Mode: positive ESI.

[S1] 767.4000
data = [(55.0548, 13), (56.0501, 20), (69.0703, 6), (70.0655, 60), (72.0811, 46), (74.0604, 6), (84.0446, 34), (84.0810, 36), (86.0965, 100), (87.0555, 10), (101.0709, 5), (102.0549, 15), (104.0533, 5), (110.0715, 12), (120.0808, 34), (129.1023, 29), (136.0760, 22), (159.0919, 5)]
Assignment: By mass alone: 159.0919 C10H11N2+, 136.0760 C8H10NO+, 129.1023 C6H13N2O+, 120.0808 C8H10N+, 110.0715 C5H8N3+, 102.0549 C4H8NO2+, 87.0555 C3H7N2O+, 86.0965 C5H12N+, 84.0810 C5H10N+, 84.0446 C4H6NO+, 74.0604 C3H8NO+, 72.0811 C4H10N+, 70.0655 C4H8N+, 69.0703 C5H9+, 55.0548 C4H7+. Commonly read as 136.0760 (tyrosine immonium), 120.0808 (phenylalanine immonium), 86.0965 (leucine or isoleucine immonium), though other structures fit. Observed at 325 s.

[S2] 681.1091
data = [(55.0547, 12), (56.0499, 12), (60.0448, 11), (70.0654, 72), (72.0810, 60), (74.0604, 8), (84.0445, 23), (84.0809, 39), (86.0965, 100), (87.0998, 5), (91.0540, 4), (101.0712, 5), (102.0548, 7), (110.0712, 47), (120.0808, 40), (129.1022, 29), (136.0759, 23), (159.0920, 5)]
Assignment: By mass alone: 136.0759 C8H10NO+, 129.1022 C6H13N2O+, 120.0808 C8H10N+, 110.0712 C5H8N3+, 102.0548 C4H8NO2+, 86.0965 C5H12N+, 84.0809 C5H10N+, 84.0445 C4H6NO+, 74.0604 C3H8NO+, 72.0810 C4H10N+, 70.0654 C4H8N+, 60.0448 C2H6NO+, 56.0499 C3H6N+, 55.0547 C4H7+. Commonly read as 136.0759 (tyrosine immonium), 120.0808 (phenylalanine immonium), 110.0712 (histidine immonium), though other structures fit. Observed at 271 s.

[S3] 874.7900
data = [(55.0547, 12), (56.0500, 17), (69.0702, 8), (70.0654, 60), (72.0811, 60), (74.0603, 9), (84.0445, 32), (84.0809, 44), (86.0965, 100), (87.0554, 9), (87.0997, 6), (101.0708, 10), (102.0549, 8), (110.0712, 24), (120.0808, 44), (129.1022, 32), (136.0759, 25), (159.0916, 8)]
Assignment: By mass alone: 159.0916 C10H11N2+, 136.0759 C8H10NO+, 129.1022 C6H13N2O+, 120.0808 C8H10N+, 110.0712 C5H8N3+, 102.0549 C4H8NO2+, 101.0708 C4H9N2O+, 87.0554 C3H7N2O+, 86.0965 C5H12N+, 84.0809 C5H10N+, 84.0445 C4H6NO+, 74.0603 C3H8NO+, 72.0811 C4H10N+, 70.0654 C4H8N+, 69.0702 C5H9+, 56.0500 C3H6N+, 55.0547 C4H7+. Commonly read as 136.0759 (tyrosine immonium), 120.0808 (phenylalanine immonium), 110.0712 (histidine immonium), though other structures fit. Observed at 282 s.

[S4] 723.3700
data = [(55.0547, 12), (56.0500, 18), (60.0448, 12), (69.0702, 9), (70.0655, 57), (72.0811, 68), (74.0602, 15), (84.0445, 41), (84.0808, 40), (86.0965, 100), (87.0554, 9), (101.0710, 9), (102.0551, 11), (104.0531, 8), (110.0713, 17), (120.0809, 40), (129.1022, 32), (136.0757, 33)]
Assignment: Candidate ion formulas, none certain: C36H55N2O13+, score 0.22. By mass alone: 136.0757 C8H10NO+, 129.1022 C6H13N2O+, 120.0809 C8H10N+, 110.0713 C5H8N3+, 102.0551 C4H8NO2+, 101.0710 C4H9N2O+, 87.0554 C3H7N2O+, 86.0965 C5H12N+, 84.0808 C5H10N+, 84.0445 C4H6NO+, 74.0602 C3H8NO+, 72.0811 C4H10N+, 70.0655 C4H8N+, 69.0702 C5H9+, 60.0448 C2H6NO+, 56.0500 C3H6N+, 55.0547 C4H7+. Commonly read as 136.0757 (tyrosine immonium), 120.0809 (phenylalanine immonium), 110.0713 (histidine immonium), though other structures fit. Observed at 283 s.

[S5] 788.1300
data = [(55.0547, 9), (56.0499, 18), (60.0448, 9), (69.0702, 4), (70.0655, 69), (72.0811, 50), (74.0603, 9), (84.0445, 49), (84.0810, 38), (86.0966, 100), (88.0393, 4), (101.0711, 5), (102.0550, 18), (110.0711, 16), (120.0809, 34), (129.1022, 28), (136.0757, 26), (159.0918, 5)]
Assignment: By mass alone: 136.0757 C8H10NO+, 129.1022 C6H13N2O+, 120.0809 C8H10N+, 110.0711 C5H8N3+, 102.0550 C4H8NO2+, 101.0711 C4H9N2O+, 86.0966 C5H12N+, 84.0810 C5H10N+, 84.0445 C4H6NO+, 74.0603 C3H8NO+, 72.0811 C4H10N+, 70.0655 C4H8N+, 60.0448 C2H6NO+, 56.0499 C3H6N+, 55.0547 C4H7+. Commonly read as 136.0757 (tyrosine immonium), 120.0809 (phenylalanine immonium), 110.0711 (histidine immonium), though other structures fit. Observed at 324 s.

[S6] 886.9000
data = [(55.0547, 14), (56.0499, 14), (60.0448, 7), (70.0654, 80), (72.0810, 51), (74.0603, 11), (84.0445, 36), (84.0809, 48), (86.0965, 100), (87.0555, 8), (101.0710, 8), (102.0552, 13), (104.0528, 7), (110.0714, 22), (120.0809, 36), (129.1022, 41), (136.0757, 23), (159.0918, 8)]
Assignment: By mass alone: 159.0918 C10H11N2+, 136.0757 C8H10NO+, 129.1022 C6H13N2O+, 120.0809 C8H10N+, 110.0714 C5H8N3+, 102.0552 C4H8NO2+, 101.0710 C4H9N2O+, 87.0555 C3H7N2O+, 86.0965 C5H12N+, 84.0809 C5H10N+, 84.0445 C4H6NO+, 74.0603 C3H8NO+, 72.0810 C4H10N+, 70.0654 C4H8N+, 60.0448 C2H6NO+, 56.0499 C3H6N+, 55.0547 C4H7+. Commonly read as 136.0757 (tyrosine immonium), 120.0809 (phenylalanine immonium), 110.0714 (histidine immonium), though other structures fit. Observed at 272 s.

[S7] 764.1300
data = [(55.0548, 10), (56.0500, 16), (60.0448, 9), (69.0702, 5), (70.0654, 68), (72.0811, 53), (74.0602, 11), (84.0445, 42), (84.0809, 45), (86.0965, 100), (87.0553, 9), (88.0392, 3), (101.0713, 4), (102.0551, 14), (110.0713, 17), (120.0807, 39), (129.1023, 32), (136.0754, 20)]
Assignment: By mass alone: 136.0754 C8H10NO+, 129.1023 C6H13N2O+, 120.0807 C8H10N+, 110.0713 C5H8N3+, 102.0551 C4H8NO2+, 87.0553 C3H7N2O+, 86.0965 C5H12N+, 84.0809 C5H10N+, 84.0445 C4H6NO+, 74.0602 C3H8NO+, 72.0811 C4H10N+, 70.0654 C4H8N+, 60.0448 C2H6NO+, 56.0500 C3H6N+, 55.0548 C4H7+. Commonly read as 136.0754 (tyrosine immonium), 120.0807 (phenylalanine immonium), 110.0713 (histidine immonium), though other structures fit. Observed at 301 s.

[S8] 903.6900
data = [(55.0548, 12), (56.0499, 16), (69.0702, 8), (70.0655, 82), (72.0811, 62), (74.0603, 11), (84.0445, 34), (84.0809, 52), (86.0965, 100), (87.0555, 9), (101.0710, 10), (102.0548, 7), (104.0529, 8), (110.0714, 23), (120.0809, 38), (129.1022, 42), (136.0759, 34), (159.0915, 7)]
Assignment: By mass alone: 159.0915 C10H11N2+, 136.0759 C8H10NO+, 129.1022 C6H13N2O+, 120.0809 C8H10N+, 110.0714 C5H8N3+, 102.0548 C4H8NO2+, 101.0710 C4H9N2O+, 87.0555 C3H7N2O+, 86.0965 C5H12N+, 84.0809 C5H10N+, 84.0445 C4H6NO+, 74.0603 C3H8NO+, 72.0811 C4H10N+, 70.0655 C4H8N+, 69.0702 C5H9+, 56.0499 C3H6N+, 55.0548 C4H7+. Commonly read as 136.0759 (tyrosine immonium), 120.0809 (phenylalanine immonium), 110.0714 (histidine immonium), though other structures fit. Observed at 270 s.

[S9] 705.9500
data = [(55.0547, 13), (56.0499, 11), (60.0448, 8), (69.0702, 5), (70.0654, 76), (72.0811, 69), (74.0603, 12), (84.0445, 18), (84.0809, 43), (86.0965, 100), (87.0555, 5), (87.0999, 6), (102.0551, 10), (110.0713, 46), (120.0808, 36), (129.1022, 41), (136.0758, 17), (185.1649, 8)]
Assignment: By mass alone: 136.0758 C8H10NO+, 129.1022 C6H13N2O+, 120.0808 C8H10N+, 110.0713 C5H8N3+, 102.0551 C4H8NO2+, 86.0965 C5H12N+, 84.0809 C5H10N+, 84.0445 C4H6NO+, 74.0603 C3H8NO+, 72.0811 C4H10N+, 70.0654 C4H8N+, 60.0448 C2H6NO+, 56.0499 C3H6N+, 55.0547 C4H7+. Commonly read as 136.0758 (tyrosine immonium), 120.0808 (phenylalanine immonium), 110.0713 (histidine immonium), though other structures fit. Observed at 270 s.

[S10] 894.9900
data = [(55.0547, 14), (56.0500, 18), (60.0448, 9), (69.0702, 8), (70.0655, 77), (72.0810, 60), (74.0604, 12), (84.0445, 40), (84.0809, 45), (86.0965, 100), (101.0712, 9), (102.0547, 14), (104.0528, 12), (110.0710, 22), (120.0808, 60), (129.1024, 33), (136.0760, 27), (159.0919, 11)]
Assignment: By mass alone: 159.0919 C10H11N2+, 136.0760 C8H10NO+, 129.1024 C6H13N2O+, 120.0808 C8H10N+, 110.0710 C5H8N3+, 102.0547 C4H8NO2+, 101.0712 C4H9N2O+, 86.0965 C5H12N+, 84.0809 C5H10N+, 84.0445 C4H6NO+, 74.0604 C3H8NO+, 72.0810 C4H10N+, 70.0655 C4H8N+, 69.0702 C5H9+, 60.0448 C2H6NO+, 56.0500 C3H6N+, 55.0547 C4H7+. Commonly read as 136.0760 (tyrosine immonium), 120.0808 (phenylalanine immonium), 110.0710 (histidine immonium), though other structures fit. Observed at 302 s.

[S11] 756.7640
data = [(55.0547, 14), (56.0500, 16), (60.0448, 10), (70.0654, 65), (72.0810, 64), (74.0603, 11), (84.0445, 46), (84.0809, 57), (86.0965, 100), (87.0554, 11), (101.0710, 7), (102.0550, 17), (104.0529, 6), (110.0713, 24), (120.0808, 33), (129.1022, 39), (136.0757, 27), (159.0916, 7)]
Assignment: By mass alone: 159.0916 C10H11N2+, 136.0757 C8H10NO+, 129.1022 C6H13N2O+, 120.0808 C8H10N+, 110.0713 C5H8N3+, 102.0550 C4H8NO2+, 101.0710 C4H9N2O+, 87.0554 C3H7N2O+, 86.0965 C5H12N+, 84.0809 C5H10N+, 84.0445 C4H6NO+, 74.0603 C3H8NO+, 72.0810 C4H10N+, 70.0654 C4H8N+, 60.0448 C2H6NO+, 56.0500 C3H6N+, 55.0547 C4H7+. Commonly read as 136.0757 (tyrosine immonium), 120.0808 (phenylalanine immonium), 110.0713 (histidine immonium), though other structures fit. Observed at 269 s.

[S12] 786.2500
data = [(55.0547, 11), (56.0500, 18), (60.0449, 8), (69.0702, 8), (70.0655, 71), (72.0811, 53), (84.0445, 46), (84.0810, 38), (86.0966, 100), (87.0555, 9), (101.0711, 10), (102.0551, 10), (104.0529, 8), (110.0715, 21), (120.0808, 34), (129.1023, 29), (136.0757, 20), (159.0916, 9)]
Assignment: By mass alone: 159.0916 C10H11N2+, 136.0757 C8H10NO+, 129.1023 C6H13N2O+, 120.0808 C8H10N+, 110.0715 C5H8N3+, 102.0551 C4H8NO2+, 101.0711 C4H9N2O+, 87.0555 C3H7N2O+, 86.0966 C5H12N+, 84.0810 C5H10N+, 84.0445 C4H6NO+, 72.0811 C4H10N+, 70.0655 C4H8N+, 69.0702 C5H9+, 60.0449 C2H6NO+, 56.0500 C3H6N+, 55.0547 C4H7+. Commonly read as 136.0757 (tyrosine immonium), 120.0808 (phenylalanine immonium), 110.0715 (histidine immonium), though other structures fit. Observed at 295 s.

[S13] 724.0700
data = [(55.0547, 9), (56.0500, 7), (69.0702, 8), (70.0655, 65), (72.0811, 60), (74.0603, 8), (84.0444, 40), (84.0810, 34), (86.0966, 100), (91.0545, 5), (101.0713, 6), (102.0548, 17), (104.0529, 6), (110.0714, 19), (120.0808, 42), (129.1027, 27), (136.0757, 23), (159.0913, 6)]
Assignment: By mass alone: 159.0913 C10H11N2+, 136.0757 C8H10NO+, 129.1027 C6H13N2O+, 120.0808 C8H10N+, 110.0714 C5H8N3+, 102.0548 C4H8NO2+, 101.0713 C4H9N2O+, 86.0966 C5H12N+, 84.0810 C5H10N+, 84.0444 C4H6NO+, 74.0603 C3H8NO+, 72.0811 C4H10N+, 70.0655 C4H8N+, 69.0702 C5H9+, 56.0500 C3H6N+, 55.0547 C4H7+. Commonly read as 136.0757 (tyrosine immonium), 120.0808 (phenylalanine immonium), 110.0714 (histidine immonium), though other structures fit. Observed at 301 s.

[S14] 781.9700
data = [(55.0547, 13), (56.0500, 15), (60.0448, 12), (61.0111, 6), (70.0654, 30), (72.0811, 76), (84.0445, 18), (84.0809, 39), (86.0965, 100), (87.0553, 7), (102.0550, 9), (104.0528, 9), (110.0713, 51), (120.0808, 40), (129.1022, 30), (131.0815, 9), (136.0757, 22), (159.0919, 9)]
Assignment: By mass alone: 159.0919 C10H11N2+, 136.0757 C8H10NO+, 131.0815 C5H11N2O2+, 129.1022 C6H13N2O+, 120.0808 C8H10N+, 110.0713 C5H8N3+, 102.0550 C4H8NO2+, 87.0553 C3H7N2O+, 86.0965 C5H12N+, 84.0809 C5H10N+, 84.0445 C4H6NO+, 72.0811 C4H10N+, 70.0654 C4H8N+, 60.0448 C2H6NO+, 56.0500 C3H6N+, 55.0547 C4H7+. Commonly read as 136.0757 (tyrosine immonium), 120.0808 (phenylalanine immonium), 110.0713 (histidine immonium), though other structures fit. Observed at 280 s.

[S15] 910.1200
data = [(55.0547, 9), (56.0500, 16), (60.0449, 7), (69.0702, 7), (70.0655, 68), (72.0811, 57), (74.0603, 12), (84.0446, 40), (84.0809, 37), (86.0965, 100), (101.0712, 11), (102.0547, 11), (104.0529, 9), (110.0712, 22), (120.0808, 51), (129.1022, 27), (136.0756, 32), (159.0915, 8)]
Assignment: By mass alone: 159.0915 C10H11N2+, 136.0756 C8H10NO+, 129.1022 C6H13N2O+, 120.0808 C8H10N+, 110.0712 C5H8N3+, 102.0547 C4H8NO2+, 101.0712 C4H9N2O+, 86.0965 C5H12N+, 84.0809 C5H10N+, 84.0446 C4H6NO+, 74.0603 C3H8NO+, 72.0811 C4H10N+, 70.0655 C4H8N+, 69.0702 C5H9+, 60.0449 C2H6NO+, 56.0500 C3H6N+, 55.0547 C4H7+. Commonly read as 136.0756 (tyrosine immonium), 120.0808 (phenylalanine immonium), 110.0712 (histidine immonium), though other structures fit. Observed at 309 s.

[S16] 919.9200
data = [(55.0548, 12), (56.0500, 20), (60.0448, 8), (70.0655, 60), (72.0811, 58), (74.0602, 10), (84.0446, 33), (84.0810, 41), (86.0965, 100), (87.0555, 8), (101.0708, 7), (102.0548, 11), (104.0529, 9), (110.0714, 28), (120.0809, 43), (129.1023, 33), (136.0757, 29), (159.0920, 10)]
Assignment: By mass alone: 159.0920 C10H11N2+, 136.0757 C8H10NO+, 129.1023 C6H13N2O+, 120.0809 C8H10N+, 110.0714 C5H8N3+, 102.0548 C4H8NO2+, 101.0708 C4H9N2O+, 87.0555 C3H7N2O+, 86.0965 C5H12N+, 84.0810 C5H10N+, 84.0446 C4H6NO+, 74.0602 C3H8NO+, 72.0811 C4H10N+, 70.0655 C4H8N+, 60.0448 C2H6NO+, 56.0500 C3H6N+, 55.0548 C4H7+. Commonly read as 136.0757 (tyrosine immonium), 120.0809 (phenylalanine immonium), 110.0714 (histidine immonium), though other structures fit. Observed at 308 s.

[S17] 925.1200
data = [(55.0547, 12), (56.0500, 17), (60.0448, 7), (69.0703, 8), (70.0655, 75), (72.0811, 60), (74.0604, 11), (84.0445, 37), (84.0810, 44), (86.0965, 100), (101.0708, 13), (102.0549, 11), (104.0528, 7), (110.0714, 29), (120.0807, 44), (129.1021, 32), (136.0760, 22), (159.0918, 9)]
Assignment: By mass alone: 159.0918 C10H11N2+, 136.0760 C8H10NO+, 129.1021 C6H13N2O+, 120.0807 C8H10N+, 110.0714 C5H8N3+, 102.0549 C4H8NO2+, 101.0708 C4H9N2O+, 86.0965 C5H12N+, 84.0810 C5H10N+, 84.0445 C4H6NO+, 74.0604 C3H8NO+, 72.0811 C4H10N+, 70.0655 C4H8N+, 69.0703 C5H9+, 60.0448 C2H6NO+, 56.0500 C3H6N+, 55.0547 C4H7+. Commonly read as 136.0760 (tyrosine immonium), 120.0807 (phenylalanine immonium), 110.0714 (histidine immonium), though other structures fit. Observed at 287 s.

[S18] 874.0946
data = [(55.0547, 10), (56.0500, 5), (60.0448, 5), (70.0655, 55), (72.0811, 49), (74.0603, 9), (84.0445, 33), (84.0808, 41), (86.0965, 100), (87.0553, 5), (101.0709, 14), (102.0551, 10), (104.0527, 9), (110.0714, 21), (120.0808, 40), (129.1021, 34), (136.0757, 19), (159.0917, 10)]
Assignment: By mass alone: 159.0917 C10H11N2+, 136.0757 C8H10NO+, 129.1021 C6H13N2O+, 120.0808 C8H10N+, 110.0714 C5H8N3+, 102.0551 C4H8NO2+, 101.0709 C4H9N2O+, 87.0553 C3H7N2O+, 86.0965 C5H12N+, 84.0808 C5H10N+, 84.0445 C4H6NO+, 74.0603 C3H8NO+, 72.0811 C4H10N+, 70.0655 C4H8N+, 56.0500 C3H6N+, 55.0547 C4H7+. Commonly read as 136.0757 (tyrosine immonium), 120.0808 (phenylalanine immonium), 110.0714 (histidine immonium), though other structures fit. Observed at 325 s.

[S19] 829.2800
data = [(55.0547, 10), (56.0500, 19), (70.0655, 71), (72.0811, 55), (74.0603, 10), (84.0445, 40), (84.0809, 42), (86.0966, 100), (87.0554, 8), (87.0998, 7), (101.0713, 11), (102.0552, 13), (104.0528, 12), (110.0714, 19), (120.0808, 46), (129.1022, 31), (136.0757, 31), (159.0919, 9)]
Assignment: By mass alone: 159.0919 C10H11N2+, 136.0757 C8H10NO+, 129.1022 C6H13N2O+, 120.0808 C8H10N+, 110.0714 C5H8N3+, 102.0552 C4H8NO2+, 101.0713 C4H9N2O+, 87.0554 C3H7N2O+, 86.0966 C5H12N+, 84.0809 C5H10N+, 84.0445 C4H6NO+, 74.0603 C3H8NO+, 72.0811 C4H10N+, 70.0655 C4H8N+, 56.0500 C3H6N+, 55.0547 C4H7+. Commonly read as 136.0757 (tyrosine immonium), 120.0808 (phenylalanine immonium), 110.0714 (histidine immonium), though other structures fit. Observed at 307 s.

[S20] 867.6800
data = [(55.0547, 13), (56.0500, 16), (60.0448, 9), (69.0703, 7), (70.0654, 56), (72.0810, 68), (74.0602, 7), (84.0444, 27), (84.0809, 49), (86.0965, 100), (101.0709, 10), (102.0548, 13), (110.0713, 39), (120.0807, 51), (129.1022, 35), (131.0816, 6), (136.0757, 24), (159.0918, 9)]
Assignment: By mass alone: 159.0918 C10H11N2+, 136.0757 C8H10NO+, 131.0816 C5H11N2O2+, 129.1022 C6H13N2O+, 120.0807 C8H10N+, 110.0713 C5H8N3+, 102.0548 C4H8NO2+, 101.0709 C4H9N2O+, 86.0965 C5H12N+, 84.0809 C5H10N+, 84.0444 C4H6NO+, 74.0602 C3H8NO+, 72.0810 C4H10N+, 70.0654 C4H8N+, 69.0703 C5H9+, 60.0448 C2H6NO+, 56.0500 C3H6N+, 55.0547 C4H7+. Commonly read as 136.0757 (tyrosine immonium), 120.0807 (phenylalanine immonium), 110.0713 (histidine immonium), though other structures fit. Observed at 284 s.

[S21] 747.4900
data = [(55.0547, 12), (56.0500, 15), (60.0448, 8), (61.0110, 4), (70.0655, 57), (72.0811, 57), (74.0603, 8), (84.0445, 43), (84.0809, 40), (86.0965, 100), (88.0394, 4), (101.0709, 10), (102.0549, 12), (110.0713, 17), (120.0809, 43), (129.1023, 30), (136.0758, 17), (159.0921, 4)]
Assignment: Candidate ion formulas, none certain: C40H67N4O9+, score 0.14. By mass alone: 136.0758 C8H10NO+, 129.1023 C6H13N2O+, 120.0809 C8H10N+, 110.0713 C5H8N3+, 102.0549 C4H8NO2+, 101.0709 C4H9N2O+, 86.0965 C5H12N+, 84.0809 C5H10N+, 84.0445 C4H6NO+, 74.0603 C3H8NO+, 72.0811 C4H10N+, 70.0655 C4H8N+, 60.0448 C2H6NO+, 56.0500 C3H6N+, 55.0547 C4H7+. Commonly read as 136.0758 (tyrosine immonium), 120.0809 (phenylalanine immonium), 110.0713 (histidine immonium), though other structures fit. Observed at 300 s.

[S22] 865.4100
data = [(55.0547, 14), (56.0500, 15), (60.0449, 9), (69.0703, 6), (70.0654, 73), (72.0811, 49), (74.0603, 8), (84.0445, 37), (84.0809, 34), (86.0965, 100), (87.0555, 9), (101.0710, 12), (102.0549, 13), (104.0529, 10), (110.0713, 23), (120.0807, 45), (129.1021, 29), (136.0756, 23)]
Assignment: By mass alone: 136.0756 C8H10NO+, 129.1021 C6H13N2O+, 120.0807 C8H10N+, 110.0713 C5H8N3+, 102.0549 C4H8NO2+, 101.0710 C4H9N2O+, 87.0555 C3H7N2O+, 86.0965 C5H12N+, 84.0809 C5H10N+, 84.0445 C4H6NO+, 74.0603 C3H8NO+, 72.0811 C4H10N+, 70.0654 C4H8N+, 69.0703 C5H9+, 60.0449 C2H6NO+, 56.0500 C3H6N+, 55.0547 C4H7+. Commonly read as 136.0756 (tyrosine immonium), 120.0807 (phenylalanine immonium), 110.0713 (histidine immonium), though other structures fit. Observed at 299 s.

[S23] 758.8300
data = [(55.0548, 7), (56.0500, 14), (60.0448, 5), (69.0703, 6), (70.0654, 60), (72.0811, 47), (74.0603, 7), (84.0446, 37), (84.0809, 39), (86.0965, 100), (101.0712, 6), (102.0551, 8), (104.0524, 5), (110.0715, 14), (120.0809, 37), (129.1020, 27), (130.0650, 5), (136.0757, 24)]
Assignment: By mass alone: 136.0757 C8H10NO+, 129.1020 C6H13N2O+, 120.0809 C8H10N+, 110.0715 C5H8N3+, 102.0551 C4H8NO2+, 101.0712 C4H9N2O+, 86.0965 C5H12N+, 84.0809 C5H10N+, 84.0446 C4H6NO+, 74.0603 C3H8NO+, 72.0811 C4H10N+, 70.0654 C4H8N+, 69.0703 C5H9+, 56.0500 C3H6N+, 55.0548 C4H7+. Commonly read as 136.0757 (tyrosine immonium), 120.0809 (phenylalanine immonium), 86.0965 (leucine or isoleucine immonium), though other structures fit. Observed at 325 s.

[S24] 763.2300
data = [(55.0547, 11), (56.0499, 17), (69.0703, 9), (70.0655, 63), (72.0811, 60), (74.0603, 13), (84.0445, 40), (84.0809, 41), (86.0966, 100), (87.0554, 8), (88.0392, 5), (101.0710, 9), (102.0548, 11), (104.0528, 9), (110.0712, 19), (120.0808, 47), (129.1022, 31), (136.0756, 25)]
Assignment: By mass alone: 136.0756 C8H10NO+, 129.1022 C6H13N2O+, 120.0808 C8H10N+, 110.0712 C5H8N3+, 102.0548 C4H8NO2+, 101.0710 C4H9N2O+, 88.0392 C3H6NO2+, 87.0554 C3H7N2O+, 86.0966 C5H12N+, 84.0809 C5H10N+, 84.0445 C4H6NO+, 74.0603 C3H8NO+, 72.0811 C4H10N+, 70.0655 C4H8N+, 69.0703 C5H9+, 56.0499 C3H6N+, 55.0547 C4H7+. Commonly read as 136.0756 (tyrosine immonium), 120.0808 (phenylalanine immonium), 110.0712 (histidine immonium), though other structures fit. Observed at 305 s.

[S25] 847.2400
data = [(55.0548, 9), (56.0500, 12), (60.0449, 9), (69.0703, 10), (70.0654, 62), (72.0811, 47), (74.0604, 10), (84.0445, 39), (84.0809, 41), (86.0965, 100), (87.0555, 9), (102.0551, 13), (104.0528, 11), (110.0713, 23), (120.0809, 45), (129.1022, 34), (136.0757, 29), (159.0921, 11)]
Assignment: By mass alone: 159.0921 C10H11N2+, 136.0757 C8H10NO+, 129.1022 C6H13N2O+, 120.0809 C8H10N+, 110.0713 C5H8N3+, 102.0551 C4H8NO2+, 87.0555 C3H7N2O+, 86.0965 C5H12N+, 84.0809 C5H10N+, 84.0445 C4H6NO+, 74.0604 C3H8NO+, 72.0811 C4H10N+, 70.0654 C4H8N+, 69.0703 C5H9+, 60.0449 C2H6NO+, 56.0500 C3H6N+, 55.0548 C4H7+. Commonly read as 136.0757 (tyrosine immonium), 120.0809 (phenylalanine immonium), 110.0713 (histidine immonium), though other structures fit. Observed at 317 s.

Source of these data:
Organism: Mus musculus
Mass spectrometer: Q Exactive
Preparation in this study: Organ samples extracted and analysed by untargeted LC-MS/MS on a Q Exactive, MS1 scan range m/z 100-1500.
Sex: female
Material: brain
Project: ABX 3D Mouse Plates 22-28
